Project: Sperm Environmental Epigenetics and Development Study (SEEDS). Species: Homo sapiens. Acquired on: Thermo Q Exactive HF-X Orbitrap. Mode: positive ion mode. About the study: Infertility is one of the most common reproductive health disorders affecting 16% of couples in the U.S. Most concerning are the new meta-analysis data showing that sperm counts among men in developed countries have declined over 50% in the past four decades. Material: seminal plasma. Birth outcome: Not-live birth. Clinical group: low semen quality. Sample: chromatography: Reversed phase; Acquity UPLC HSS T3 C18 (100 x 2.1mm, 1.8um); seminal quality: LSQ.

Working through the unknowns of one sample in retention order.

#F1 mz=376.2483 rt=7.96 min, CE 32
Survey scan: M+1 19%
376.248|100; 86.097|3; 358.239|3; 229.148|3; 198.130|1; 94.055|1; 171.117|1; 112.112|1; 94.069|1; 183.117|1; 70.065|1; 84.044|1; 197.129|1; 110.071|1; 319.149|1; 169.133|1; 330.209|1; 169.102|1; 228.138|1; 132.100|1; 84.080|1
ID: Best ion formula, uncertain: C22H34NO4+.

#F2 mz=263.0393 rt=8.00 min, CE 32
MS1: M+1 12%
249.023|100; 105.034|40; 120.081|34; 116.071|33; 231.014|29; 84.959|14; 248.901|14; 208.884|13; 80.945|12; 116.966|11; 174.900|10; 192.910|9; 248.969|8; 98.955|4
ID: Mass differences fit CH4O to 231.014.

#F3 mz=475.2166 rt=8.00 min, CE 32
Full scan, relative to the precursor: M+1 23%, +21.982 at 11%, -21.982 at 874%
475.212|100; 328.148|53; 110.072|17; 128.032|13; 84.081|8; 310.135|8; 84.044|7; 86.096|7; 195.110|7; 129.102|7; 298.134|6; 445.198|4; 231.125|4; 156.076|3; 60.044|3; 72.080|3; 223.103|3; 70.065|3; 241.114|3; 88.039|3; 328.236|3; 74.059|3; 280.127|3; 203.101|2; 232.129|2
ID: Fragments with one fitting formula: 156.076 C6H10N3O2+, 110.072 C5H8N3+, 88.039 C3H6NO2+, 86.096 C5H12N+, 84.081 C5H10N+, 84.044 C4H6NO+, 70.065 C4H8N+, 60.044 C2H6NO+. Commonly read as 110.072 (histidine immonium), 84.081 (lysine or pipecolate immonium), though other structures fit.

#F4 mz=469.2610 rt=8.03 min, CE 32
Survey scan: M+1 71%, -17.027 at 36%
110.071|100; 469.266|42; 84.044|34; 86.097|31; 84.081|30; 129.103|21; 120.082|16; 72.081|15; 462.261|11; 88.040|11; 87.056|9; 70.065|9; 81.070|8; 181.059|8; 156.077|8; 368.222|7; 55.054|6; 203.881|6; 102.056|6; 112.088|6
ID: Fragments with one fitting formula: 156.077 C6H10N3O2+, 129.103 C6H13N2O+, 110.071 C5H8N3+, 88.040 C3H6NO2+, 87.056 C3H7N2O+, 86.097 C5H12N+, 84.081 C5H10N+, 84.044 C4H6NO+, 81.070 C6H9+, 72.081 C4H10N+, 70.065 C4H8N+, 55.054 C4H7+. Commonly read as 110.071 (histidine immonium), 86.097 (leucine or isoleucine immonium), 84.081 (lysine or pipecolate immonium), though other structures fit.

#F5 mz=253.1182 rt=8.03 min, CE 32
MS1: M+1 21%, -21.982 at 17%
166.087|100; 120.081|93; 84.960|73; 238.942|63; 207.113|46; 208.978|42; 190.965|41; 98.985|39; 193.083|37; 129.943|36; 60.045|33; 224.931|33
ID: Tentatively Ser-phe, NC(CO)C(=O)NC(Cc1ccccc1)C(=O)O or a related isomer (C12H16N2O4, [M+H]+).

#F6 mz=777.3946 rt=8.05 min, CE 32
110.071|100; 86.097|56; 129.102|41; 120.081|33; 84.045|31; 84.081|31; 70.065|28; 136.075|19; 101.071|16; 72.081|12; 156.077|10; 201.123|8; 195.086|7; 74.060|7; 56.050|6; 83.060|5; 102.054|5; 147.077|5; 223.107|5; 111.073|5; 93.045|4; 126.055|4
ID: Fragments with one fitting formula: 156.077 C6H10N3O2+, 136.075 C8H10NO+, 129.102 C6H13N2O+, 120.081 C8H10N+, 110.071 C5H8N3+, 101.071 C4H9N2O+, 86.097 C5H12N+, 84.081 C5H10N+, 84.045 C4H6NO+, 83.060 C4H7N2+, 74.060 C3H8NO+, 72.081 C4H10N+, 70.065 C4H8N+, 56.050 C3H6N+. Commonly read as 136.075 (tyrosine immonium), 120.081 (phenylalanine immonium), 110.071 (histidine immonium), though other structures fit. The spectrum may be mixed.

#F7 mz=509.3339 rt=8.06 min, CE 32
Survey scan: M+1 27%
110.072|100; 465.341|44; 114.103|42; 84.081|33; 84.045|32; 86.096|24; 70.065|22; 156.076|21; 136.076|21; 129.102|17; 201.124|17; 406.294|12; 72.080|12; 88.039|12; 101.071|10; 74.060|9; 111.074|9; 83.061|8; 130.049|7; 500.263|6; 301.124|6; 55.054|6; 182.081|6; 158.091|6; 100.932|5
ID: Fragments with one fitting formula: 156.076 C6H10N3O2+, 136.076 C8H10NO+, 114.103 C5H12N3+, 110.072 C5H8N3+, 101.071 C4H9N2O+, 88.039 C3H6NO2+, 86.096 C5H12N+, 84.081 C5H10N+, 84.045 C4H6NO+, 83.061 C4H7N2+, 74.060 C3H8NO+, 72.080 C4H10N+, 70.065 C4H8N+, 55.054 C4H7+. Commonly read as 136.076 (tyrosine immonium), 110.072 (histidine immonium), 86.096 (leucine or isoleucine immonium), though other structures fit.

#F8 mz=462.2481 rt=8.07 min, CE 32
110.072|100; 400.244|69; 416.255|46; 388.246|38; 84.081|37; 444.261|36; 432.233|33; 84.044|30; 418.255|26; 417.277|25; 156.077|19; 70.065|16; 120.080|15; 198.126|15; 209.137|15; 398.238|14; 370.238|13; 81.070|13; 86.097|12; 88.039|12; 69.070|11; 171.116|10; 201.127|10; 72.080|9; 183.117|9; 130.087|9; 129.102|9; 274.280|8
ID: Best ion formula, uncertain: C25H36NO7+. This spectrum alone may not be enough to confirm it. The spectrum may be mixed.
